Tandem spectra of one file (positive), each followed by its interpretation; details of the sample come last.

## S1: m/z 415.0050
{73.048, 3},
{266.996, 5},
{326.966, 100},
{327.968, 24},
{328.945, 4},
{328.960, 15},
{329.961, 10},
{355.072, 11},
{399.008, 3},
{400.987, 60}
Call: Reads as inorganic or metal-containing ion. Estimated probability 0.80. tR 7.5 min.

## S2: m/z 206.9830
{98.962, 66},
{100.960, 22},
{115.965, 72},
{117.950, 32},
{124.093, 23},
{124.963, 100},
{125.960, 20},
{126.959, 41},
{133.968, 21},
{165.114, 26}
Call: Reads as inorganic or metal-containing ion. Estimated probability 0.65. tR 7.5 min.

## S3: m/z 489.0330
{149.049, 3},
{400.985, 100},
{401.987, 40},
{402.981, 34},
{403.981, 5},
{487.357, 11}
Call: Reads as inorganic or metal-containing ion. Estimated probability 0.80. tR 7.5 min.

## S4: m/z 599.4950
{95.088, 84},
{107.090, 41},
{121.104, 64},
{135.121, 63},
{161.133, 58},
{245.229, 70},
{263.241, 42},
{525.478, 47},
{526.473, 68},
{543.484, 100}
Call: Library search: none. No confident formula. tR 7.6 min.

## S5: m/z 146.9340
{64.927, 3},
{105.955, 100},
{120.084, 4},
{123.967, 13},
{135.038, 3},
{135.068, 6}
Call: Reads as inorganic or metal-containing ion. Estimated probability 0.80. tR 7.6 min.

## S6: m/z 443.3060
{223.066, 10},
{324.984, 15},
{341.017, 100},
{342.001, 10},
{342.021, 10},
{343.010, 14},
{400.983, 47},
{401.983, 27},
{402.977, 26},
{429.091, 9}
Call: Reads as siloxane background ion. A better scan would help confirm this. Estimated probability 0.93. tR 7.6 min.

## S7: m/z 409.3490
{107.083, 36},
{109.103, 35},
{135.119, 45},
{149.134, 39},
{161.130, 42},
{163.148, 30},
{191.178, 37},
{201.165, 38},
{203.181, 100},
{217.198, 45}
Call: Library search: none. No confident formula. tR 7.7 min.

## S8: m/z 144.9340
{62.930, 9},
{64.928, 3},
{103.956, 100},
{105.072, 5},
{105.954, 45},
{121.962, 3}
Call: Reads as inorganic or metal-containing ion. Estimated probability 0.80. tR 7.7 min.

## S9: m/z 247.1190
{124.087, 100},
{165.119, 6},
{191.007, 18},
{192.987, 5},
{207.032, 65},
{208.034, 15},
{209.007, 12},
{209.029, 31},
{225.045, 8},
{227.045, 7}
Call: Reads as siloxane background ion. Estimated probability 0.95. tR 7.7 min.

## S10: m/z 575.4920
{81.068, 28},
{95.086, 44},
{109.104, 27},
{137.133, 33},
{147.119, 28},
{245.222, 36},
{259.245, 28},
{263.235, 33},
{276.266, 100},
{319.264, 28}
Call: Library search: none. No confident formula. tR 7.8 min.

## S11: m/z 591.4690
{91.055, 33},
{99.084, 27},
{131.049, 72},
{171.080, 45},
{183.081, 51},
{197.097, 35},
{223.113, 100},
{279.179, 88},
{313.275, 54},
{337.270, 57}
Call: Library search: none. No confident formula. tR 7.8 min.

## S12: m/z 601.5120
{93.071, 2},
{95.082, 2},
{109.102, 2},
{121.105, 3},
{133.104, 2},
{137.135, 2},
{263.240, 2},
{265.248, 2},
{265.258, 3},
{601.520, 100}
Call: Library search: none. No confident formula. tR 7.8 min.

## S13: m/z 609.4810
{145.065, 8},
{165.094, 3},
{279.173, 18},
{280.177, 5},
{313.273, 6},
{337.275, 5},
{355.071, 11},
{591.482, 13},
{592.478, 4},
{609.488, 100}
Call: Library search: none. No confident formula. tR 7.8 min.

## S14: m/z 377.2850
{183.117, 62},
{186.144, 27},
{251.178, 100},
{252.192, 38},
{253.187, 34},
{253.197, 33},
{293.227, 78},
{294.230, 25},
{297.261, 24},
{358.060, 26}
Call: Likely formula C27H40O3 ([M+H-2H2O]+, ion C27H37O+). tR 7.8 min.

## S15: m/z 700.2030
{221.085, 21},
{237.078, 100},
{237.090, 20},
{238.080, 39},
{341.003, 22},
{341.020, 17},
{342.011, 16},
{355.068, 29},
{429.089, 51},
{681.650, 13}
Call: Reads as siloxane background ion. A better scan would help confirm this. Estimated probability 0.93. tR 7.8 min.

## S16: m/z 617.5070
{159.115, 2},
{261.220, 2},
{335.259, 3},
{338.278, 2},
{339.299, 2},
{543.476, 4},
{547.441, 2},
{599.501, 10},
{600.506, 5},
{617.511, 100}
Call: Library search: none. No confident formula. tR 7.9 min.

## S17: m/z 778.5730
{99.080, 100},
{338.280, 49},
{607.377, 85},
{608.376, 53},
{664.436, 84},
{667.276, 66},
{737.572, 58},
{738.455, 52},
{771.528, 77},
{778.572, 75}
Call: Best ion formula, uncertain: C45H81NO7P+. A better scan would help confirm this. tR 7.9 min.

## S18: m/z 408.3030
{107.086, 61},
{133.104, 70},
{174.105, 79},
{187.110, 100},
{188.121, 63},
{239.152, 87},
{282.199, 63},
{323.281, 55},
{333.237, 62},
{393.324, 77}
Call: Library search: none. No confident formula. tR 7.9 min.

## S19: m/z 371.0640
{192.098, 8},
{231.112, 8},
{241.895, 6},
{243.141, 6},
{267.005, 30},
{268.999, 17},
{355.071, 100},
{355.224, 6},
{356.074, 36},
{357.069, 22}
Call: Reads as siloxane background ion. Estimated probability 0.95. tR 8.0 min.

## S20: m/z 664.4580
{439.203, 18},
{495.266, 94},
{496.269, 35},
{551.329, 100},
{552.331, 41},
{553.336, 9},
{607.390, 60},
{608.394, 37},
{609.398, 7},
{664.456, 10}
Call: [M+H]+ of C42H63O4P, probably Tris(2,4-di-tert-butylphenyl)phosphate, CC(C)(C)c1ccc(OP(=O)(Oc2ccc(C(C)(C)C)cc2C(C)(C)C)Oc2ccc(C(C)(C)C)cc2C(C)(C)C)c(C(C)(C)C)c1. Class: Organic phosphoric acids and derivatives. What was isolated is the M+1 isotope of that ion. Estimated probability 0.74. tR 8.0 min.

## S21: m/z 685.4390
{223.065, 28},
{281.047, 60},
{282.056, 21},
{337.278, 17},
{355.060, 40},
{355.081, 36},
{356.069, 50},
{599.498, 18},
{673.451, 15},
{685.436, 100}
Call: Reads as siloxane background ion. A better scan would help confirm this. Estimated probability 0.93. tR 8.0 min.

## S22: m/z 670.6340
{265.247, 5},
{281.048, 8},
{282.280, 41} [C18H36NO+],
{300.290, 14} [C18H38NO2+],
{616.604, 9} [C41H78NO2+ (3 H2O lost)],
{617.607, 12},
{634.611, 21},
{652.623, 100} [C41H82NO4+ (H2O lost)],
{653.624, 46},
{654.622, 12}
Call: A weak lead: Cer 41:0;O4, C41H83NO5, [M+H]+. A better scan would help confirm this. Estimated probability 0.54. tR 8.1 min.

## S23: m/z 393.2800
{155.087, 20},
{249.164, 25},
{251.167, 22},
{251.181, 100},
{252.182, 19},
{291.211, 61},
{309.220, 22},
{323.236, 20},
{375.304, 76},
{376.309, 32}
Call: Best ion formula, uncertain: C27H37O2+. tR 8.1 min.

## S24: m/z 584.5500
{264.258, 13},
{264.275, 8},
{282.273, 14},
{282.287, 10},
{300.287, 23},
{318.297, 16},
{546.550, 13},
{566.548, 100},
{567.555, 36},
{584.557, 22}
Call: Reads as inorganic or metal-containing ion. Estimated probability 0.80. tR 8.1 min.

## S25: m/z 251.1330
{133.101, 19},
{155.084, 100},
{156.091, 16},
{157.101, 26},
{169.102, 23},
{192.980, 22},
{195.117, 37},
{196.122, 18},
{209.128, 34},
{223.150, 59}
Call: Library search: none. No confident formula. tR 8.1 min.

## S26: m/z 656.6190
{264.267, 17},
{265.248, 6},
{282.278, 45} [C18H36NO+],
{283.284, 8},
{300.294, 7},
{620.598, 24} [C40H78NO3+ (2 H2O lost)],
{637.599, 9},
{638.607, 100} [C40H80NO4+ (H2O lost)],
{639.613, 48},
{640.608, 15}
Call: Likely formula C40H81NO5 ([M+H]+, ion C40H82NO5+). A better scan would help confirm this. Estimated probability 0.75. tR 8.1 min.

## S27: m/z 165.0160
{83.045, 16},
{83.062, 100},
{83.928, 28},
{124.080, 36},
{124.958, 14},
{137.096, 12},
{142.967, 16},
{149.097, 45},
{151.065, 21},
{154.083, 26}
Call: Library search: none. No confident formula. tR 8.1 min.

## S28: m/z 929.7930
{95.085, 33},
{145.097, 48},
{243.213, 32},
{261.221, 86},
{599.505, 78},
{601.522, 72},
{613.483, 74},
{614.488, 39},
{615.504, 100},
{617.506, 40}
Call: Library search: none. No confident formula. tR 8.2 min.

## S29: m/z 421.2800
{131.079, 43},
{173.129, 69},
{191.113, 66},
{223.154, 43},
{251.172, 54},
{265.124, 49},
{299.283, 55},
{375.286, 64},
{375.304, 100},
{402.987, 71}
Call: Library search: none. No confident formula. tR 8.2 min.

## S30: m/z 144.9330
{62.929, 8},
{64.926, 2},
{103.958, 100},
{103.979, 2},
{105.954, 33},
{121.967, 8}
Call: Reads as inorganic or metal-containing ion. Estimated probability 0.80. tR 8.2 min.

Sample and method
Acquired on: Xevo TQ MS
Sample metadata: run type: blank
Project: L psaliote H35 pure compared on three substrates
